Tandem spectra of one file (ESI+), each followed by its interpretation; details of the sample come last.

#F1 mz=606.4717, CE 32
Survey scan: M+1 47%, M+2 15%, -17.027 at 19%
81.070 / 48 C6H9+
93.070 / 28 C7H9+
95.049 / 51 C6H7O+
95.085 / 42 C7H11+
109.064 / 29 C7H9O+
123.117 / 100
135.080 / 36 C9H11O+
165.127 / 38 C11H17O+
333.206 / 39 C20H29O4+
606.472 / 46 C36H64NO6+ (precursor)
Annotation: C36H64NO6+; most likely C36H60O6 as [M+NH4]+. No structure assigned. This scan alone may not settle the call. (p = 0.84). Retention 8.2 min.

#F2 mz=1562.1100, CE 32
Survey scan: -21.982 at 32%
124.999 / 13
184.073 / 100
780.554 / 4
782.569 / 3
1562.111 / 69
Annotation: Ion formula probably C86H160N2NaO16P2+. Retention 8.2 min.

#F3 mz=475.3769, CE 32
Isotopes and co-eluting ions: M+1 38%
57.070 / 100 C4H9+
71.085 / 93 C5H11+
85.101 / 98 C6H13+
99.117 / 18 C7H15+
113.132 / 6 C8H17+
141.163 / 6 C10H21+
149.023 / 69 C8H5O3+
155.179 / 5 C11H23+
300.995 / 11
475.376 / 5 C30H51O4+ (precursor)
Annotation: C30H51O4+; most likely C30H50O4 as [M+H]+. No structure assigned. Likely class: Benzene and substituted derivatives. (p = 0.87). Retention 8.2 min.
Possible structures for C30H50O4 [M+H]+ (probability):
bis(9-methyldecyl) benzene-1,2-dicarboxylate, CC(C)CCCCCCCCOC(=O)c1ccccc1C(=O)OCCCCCCCCC(C)C, p=15%
Diundecyl phthalate, CCCCCCCCCCCOC(=O)c1ccccc1C(=O)OCCCCCCCCCCC, p=7%
bis(3,7,7-trimethyloctyl) benzene-1,2-dicarboxylate, CC(CCCC(C)(C)C)CCOC(=O)c1ccccc1C(=O)OCCC(C)CCCC(C)(C)C, p=5%
none of these, p=73%

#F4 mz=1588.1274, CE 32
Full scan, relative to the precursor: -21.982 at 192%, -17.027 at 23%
125.000 / 13 C2H6O4P+
184.073 / 100 C5H15NO4P+
782.570 / 4
806.571 / 4
1588.127 / 78 C90H161N2O16P2+ (precursor)
Annotation: Ion formula probably C90H161N2O16P2+. Retention 8.3 min.

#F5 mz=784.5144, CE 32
60.081 / 5 C3H10N+
86.096 / 20 C5H12N+
87.099 / 4
124.999 / 13 C2H6O4P+
184.073 / 100 C5H15NO4P+
185.076 / 22
186.077 / 6
313.273 / 5 C19H37O3+
599.503 / 22 C39H67O4+
Annotation: C42H75NO10P+; most likely C42H74NO10P as [M+H]+. No structure assigned. Likely class: Glycerophospholipids. (p = 0.97) The spectrum may be mixed. Retention 8.3 min.

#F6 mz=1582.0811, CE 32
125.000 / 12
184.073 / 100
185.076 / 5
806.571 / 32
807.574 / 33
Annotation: Lipid PC 36:5 (C44H78NO8P, [2M+Na]+); chains and positions are not fixed. Another ion of the same compound would help confirm this. (p = 0.90). Retention 8.3 min.

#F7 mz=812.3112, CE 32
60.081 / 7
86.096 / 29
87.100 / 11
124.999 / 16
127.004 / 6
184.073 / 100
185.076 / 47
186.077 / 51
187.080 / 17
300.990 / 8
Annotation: Small ions: 86.096 C5H12N+, 60.081 C3H10N+. Retention 8.3 min.

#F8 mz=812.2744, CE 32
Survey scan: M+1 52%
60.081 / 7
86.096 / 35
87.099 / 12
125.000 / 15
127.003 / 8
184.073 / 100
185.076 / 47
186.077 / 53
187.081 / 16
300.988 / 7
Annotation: Small ions: 127.003 C5H3O4+, 86.096 C5H12N+, 60.081 C3H10N+. Retention 8.3 min.

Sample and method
Source: Mus musculus
Mass spectrometer: Thermo Q Exactive HF hybrid Orbitrap
Material: liver
Medium: standard chow diet
Study: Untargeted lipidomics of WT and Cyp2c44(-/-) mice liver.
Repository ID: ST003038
